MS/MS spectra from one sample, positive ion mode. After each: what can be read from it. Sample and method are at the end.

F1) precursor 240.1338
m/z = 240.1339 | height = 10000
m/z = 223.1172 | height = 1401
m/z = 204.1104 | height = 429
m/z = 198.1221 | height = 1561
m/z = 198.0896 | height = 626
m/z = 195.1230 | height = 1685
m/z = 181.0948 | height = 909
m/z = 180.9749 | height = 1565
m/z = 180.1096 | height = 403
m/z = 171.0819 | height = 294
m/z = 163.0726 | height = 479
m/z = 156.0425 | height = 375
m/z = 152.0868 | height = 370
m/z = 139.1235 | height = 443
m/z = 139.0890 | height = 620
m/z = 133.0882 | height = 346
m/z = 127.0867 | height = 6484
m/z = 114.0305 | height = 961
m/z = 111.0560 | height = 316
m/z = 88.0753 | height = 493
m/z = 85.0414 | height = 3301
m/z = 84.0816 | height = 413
Tentative composition C11H18N3O3+. A better scan would help confirm this. Retention 3.4 min.

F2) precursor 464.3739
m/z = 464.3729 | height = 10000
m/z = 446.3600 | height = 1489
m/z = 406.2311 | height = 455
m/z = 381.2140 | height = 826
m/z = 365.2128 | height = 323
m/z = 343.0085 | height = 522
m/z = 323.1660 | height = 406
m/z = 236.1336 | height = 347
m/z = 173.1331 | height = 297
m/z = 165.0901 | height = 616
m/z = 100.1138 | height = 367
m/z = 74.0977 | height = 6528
Tentative composition C28H50NO4+. A better scan would help confirm this. Retention 3.4 min.

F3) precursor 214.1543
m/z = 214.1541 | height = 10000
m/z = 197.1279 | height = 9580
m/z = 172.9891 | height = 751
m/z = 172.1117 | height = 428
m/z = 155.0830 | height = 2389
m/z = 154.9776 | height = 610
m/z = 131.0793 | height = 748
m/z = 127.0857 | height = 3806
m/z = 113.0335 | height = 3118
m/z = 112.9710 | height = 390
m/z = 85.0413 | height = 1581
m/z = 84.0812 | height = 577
Tentative composition C10H20N3O2+. A better scan would help confirm this. Retention 3.4 min.
Fragment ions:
m/z 214.1541 precursor
m/z 197.1279 C10H17N2O2+ (NH3 lost)
m/z 127.0857 C6H11N2O+ (C4H9NO lost)
m/z 113.0335 C4H5N2O2+
m/z 84.0812 C5H10N+

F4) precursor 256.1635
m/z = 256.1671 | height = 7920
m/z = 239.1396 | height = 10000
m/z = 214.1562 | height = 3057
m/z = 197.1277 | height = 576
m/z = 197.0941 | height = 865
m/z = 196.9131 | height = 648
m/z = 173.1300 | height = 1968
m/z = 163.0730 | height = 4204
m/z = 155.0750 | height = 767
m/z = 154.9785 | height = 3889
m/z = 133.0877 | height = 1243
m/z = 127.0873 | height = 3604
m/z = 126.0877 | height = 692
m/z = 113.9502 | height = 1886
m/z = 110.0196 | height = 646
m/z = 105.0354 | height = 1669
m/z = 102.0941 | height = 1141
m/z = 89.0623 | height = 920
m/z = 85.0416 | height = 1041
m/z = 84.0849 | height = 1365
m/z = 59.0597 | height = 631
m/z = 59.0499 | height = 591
Tentative composition C12H22N3O3+. A better scan would help confirm this. Retention 3.4 min.

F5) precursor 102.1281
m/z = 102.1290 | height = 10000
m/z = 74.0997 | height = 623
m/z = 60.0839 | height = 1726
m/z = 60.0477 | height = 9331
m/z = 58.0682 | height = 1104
Tentative composition C6H16N+. Retention 3.4 min.

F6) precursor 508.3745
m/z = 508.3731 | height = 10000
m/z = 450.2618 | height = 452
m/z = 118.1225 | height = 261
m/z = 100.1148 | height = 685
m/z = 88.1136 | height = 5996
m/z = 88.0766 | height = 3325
Tentative composition C28H55KNO4+. Another ion of the same compound would help confirm this. Retention 3.3 min.

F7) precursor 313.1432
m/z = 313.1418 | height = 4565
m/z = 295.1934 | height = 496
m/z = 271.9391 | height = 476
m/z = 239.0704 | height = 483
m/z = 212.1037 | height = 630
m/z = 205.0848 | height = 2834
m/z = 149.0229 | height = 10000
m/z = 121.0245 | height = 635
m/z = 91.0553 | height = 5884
Likely Benzyl butyl phthalate, CCCCOC(=O)c1ccccc1C(=O)OCc1ccccc1 or a close isomer (C19H20O4, [M+H]+). Class: Benzene and substituted derivatives. Retention 3.4 min.
Structure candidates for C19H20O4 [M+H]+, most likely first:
Benzyl butyl phthalate, CCCCOC(=O)c1ccccc1C(=O)OCc1ccccc1: 0.44
not listed: 0.56
Fragment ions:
m/z 313.1418 precursor
m/z 239.0704 C15H11O3+ (C4H10O lost)
m/z 205.0848 C12H13O3+
m/z 149.0229 C8H5O3+
m/z 91.0553 C7H7+

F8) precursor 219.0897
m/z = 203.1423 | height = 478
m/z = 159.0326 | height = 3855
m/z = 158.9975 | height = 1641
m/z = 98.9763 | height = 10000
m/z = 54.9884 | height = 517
Reads as metal adduct ion. Retention 3.3 min.

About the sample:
Organism: Homo sapiens
Clinical group: scleroderma, low risk of PAH
Method: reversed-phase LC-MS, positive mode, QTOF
Material: plasma
Treatment: rest
Project: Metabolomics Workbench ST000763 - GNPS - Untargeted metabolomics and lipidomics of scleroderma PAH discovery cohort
